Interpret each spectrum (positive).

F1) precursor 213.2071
84.081 [7] C5H10N+ (C6H15N3 lost)
85.076 [59] C4H9N2+ (C7H16N2 lost)
88.076 [10]
100.112 [22] C6H14N+ (C5H11N3 lost)
112.112 [100] C7H14N+ (C4H11N3 lost)
129.138 [100] C7H17N2+ (C4H8N2 lost)
130.143 [8]
132.115 [5]
213.207 [43] C11H25N4+ precursor
-> Likely formula C11H24N4 ([M+H]+, ion C11H25N4+). Retention 8.2 min.

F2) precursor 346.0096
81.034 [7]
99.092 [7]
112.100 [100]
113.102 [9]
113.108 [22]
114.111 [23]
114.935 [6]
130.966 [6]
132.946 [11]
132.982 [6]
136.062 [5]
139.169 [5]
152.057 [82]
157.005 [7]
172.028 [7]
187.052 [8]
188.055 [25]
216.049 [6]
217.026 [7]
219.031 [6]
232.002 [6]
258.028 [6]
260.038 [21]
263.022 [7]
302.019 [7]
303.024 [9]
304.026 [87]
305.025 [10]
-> Fragments with one fitting formula: 136.062 C5H6N5+, 113.108 C6H13N2+, 99.092 C5H11N2+, 81.034 C5H5O+. No formula scored well. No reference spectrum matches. Retention 5.8 min.

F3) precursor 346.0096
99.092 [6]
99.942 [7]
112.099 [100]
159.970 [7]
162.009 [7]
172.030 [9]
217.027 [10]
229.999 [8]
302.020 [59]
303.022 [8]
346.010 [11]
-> Mass differences fit CO2 to 302.020. Fragments with one fitting formula: 99.092 C5H11N2+. No formula scored well. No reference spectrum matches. Retention 6.9 min.

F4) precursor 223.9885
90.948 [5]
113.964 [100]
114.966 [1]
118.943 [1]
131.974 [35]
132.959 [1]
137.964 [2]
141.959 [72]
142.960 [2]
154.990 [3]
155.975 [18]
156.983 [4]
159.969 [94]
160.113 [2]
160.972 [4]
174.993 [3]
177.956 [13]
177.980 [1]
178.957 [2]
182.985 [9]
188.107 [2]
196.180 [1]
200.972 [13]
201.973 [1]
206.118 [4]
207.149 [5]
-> Likely inorganic or metal-containing ion. Retention 3.9 min.

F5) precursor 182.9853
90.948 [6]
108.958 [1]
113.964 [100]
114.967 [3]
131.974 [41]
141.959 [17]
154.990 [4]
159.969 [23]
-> Likely inorganic or metal-containing ion. Retention 4.1 min.

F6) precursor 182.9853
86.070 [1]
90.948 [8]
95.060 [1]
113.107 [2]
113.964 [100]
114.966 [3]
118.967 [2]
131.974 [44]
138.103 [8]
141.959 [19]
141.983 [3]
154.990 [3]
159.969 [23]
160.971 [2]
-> Likely inorganic or metal-containing ion. Retention 6.6 min.

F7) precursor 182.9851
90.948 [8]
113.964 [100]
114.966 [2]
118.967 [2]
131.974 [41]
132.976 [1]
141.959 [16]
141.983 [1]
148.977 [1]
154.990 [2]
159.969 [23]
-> Likely inorganic or metal-containing ion. Retention 5.9 min.

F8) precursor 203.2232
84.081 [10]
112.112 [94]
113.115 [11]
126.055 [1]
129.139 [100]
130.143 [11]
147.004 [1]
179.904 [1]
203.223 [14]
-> [M+H]+ of C10H26N4: Spermine, NCCCNCCCCNCCCN, or an isomer much like it. Much of the strong signal is not assigned to this ion. Retention 4.3 min.

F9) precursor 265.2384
84.081 [77] C5H10N+ (C10H19N3 lost)
110.097 [7] C7H12N+ (C8H17N3 lost)
112.112 [55] C7H14N+ (C8H15N3 lost)
113.115 [6]
122.096 [10] C8H12N+ (C7H17N3 lost)
129.139 [88] C7H17N2+ (C8H12N2 lost)
137.107 [20] C8H13N2+ (C7H16N2 lost)
177.139 [7] C11H17N2+ (C4H12N2 lost)
191.154 [100] C12H19N2+ (C3H10N2 lost)
192.158 [29]
265.239 [67] C15H29N4+ precursor
-> Likely formula C15H28N4 ([M+H]+, ion C15H29N4+). Retention 7.8 min.
Chance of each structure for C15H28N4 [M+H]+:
  NCCCNCCCCNCCCc1cccnc1 (in silico): 17%
  not listed: 83%

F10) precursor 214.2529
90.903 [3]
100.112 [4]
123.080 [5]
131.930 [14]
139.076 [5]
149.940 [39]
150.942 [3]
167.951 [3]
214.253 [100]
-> Best ion formula, uncertain: C14H32N+. Retention 3.8 min.

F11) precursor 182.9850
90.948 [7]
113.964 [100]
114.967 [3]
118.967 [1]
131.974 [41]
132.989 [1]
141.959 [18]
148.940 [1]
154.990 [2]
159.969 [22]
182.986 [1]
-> Likely inorganic or metal-containing ion. Retention 6.1 min.

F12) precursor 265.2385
84.081 [77] C5H10N+ (C10H19N3 lost)
85.084 [5]
110.097 [7] C7H12N+ (C8H17N3 lost)
112.112 [58] C7H14N+ (C8H15N3 lost)
113.116 [5]
117.835 [6]
129.139 [85] C7H17N2+ (C8H12N2 lost)
137.107 [9] C8H13N2+ (C7H16N2 lost)
148.112 [6] C10H14N+ (C5H15N3 lost)
177.139 [10] C11H17N2+ (C4H12N2 lost)
191.154 [100] C12H19N2+ (C3H10N2 lost)
192.158 [23]
197.803 [6]
219.938 [6]
265.238 [83] C15H29N4+ precursor
-> Likely formula C15H28N4 ([M+H]+, ion C15H29N4+). Retention 7.3 min.
Chance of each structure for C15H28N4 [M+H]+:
  NCCCNCCCCNCCCc1cccnc1 (in silico): 17%
  not listed: 83%

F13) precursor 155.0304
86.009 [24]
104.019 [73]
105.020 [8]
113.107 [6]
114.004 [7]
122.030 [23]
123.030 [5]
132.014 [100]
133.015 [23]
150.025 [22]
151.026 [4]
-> Likely magnesium adduct ion: MgC4H7N2O3+. Retention 6.0 min.

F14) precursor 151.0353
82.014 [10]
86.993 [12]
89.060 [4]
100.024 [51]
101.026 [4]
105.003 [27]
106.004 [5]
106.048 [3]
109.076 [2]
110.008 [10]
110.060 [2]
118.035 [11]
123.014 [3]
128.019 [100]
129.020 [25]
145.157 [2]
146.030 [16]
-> Likely magnesium adduct ion: MgC5H7N2O2+. Retention 6.6 min.

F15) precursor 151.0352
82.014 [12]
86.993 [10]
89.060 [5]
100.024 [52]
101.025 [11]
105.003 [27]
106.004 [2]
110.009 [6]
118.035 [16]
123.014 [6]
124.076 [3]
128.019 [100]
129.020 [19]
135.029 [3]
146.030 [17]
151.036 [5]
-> Likely magnesium adduct ion: MgC5H7N2O2+. Retention 5.5 min.

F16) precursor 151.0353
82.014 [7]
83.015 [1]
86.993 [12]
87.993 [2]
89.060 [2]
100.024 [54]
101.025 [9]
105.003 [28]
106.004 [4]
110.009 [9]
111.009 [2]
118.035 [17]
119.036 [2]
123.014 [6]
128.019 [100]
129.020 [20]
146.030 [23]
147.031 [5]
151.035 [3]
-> Likely magnesium adduct ion: MgC5H7N2O2+. Retention 6.0 min.

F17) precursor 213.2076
84.081 [17] C5H10N+ (C6H15N3 lost)
84.960 [6]
85.076 [55] C4H9N2+ (C7H16N2 lost)
88.076 [8]
100.112 [9] C6H14N+ (C5H11N3 lost)
112.112 [88] C7H14N+ (C4H11N3 lost)
113.116 [8]
129.139 [100] C7H17N2+ (C4H8N2 lost)
131.143 [3]
132.989 [4]
146.104 [4]
213.207 [41] C11H25N4+ precursor
-> Likely formula C11H24N4 ([M+H]+, ion C11H25N4+). Retention 8.4 min.

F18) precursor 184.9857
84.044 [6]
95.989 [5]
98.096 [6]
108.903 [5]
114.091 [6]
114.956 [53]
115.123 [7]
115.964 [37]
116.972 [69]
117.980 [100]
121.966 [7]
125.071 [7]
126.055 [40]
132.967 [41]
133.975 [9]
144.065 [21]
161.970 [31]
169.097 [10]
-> Likely inorganic or metal-containing ion. Retention 5.1 min.

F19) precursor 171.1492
83.086 [4] C6H11+ (C3H8N2O lost)
89.071 [14] C3H9N2O+ (C6H10 lost)
100.112 [100] C6H14N+ (C3H5NO lost)
101.115 [9]
128.143 [2]
130.159 [1]
148.977 [16]
154.086 [1]
154.123 [1]
171.149 [34] C9H19N2O+ precursor
-> Likely formula C9H18N2O ([M+H]+, ion C9H19N2O+). Retention 3.9 min.
Chance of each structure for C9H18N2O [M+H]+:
  2-amino-N-cyclohexylpropanamide, CC(N)C(=O)NC1CCCCC1: 12%
  1-Cyclohexyl-3-ethylurea, CCNC(=O)NC1CCCCC1: 11%
  not listed: 77%

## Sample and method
Organism: Homo sapiens
Instrument: Q Exactive
Extract: methanol, then water/methanol 4:1
Treatment: tobramycin
Material: sputum
Aspergillus reads: present
Clinical group: cystic fibrosis
Method: HILIC positive DDA Q Exactive
Study: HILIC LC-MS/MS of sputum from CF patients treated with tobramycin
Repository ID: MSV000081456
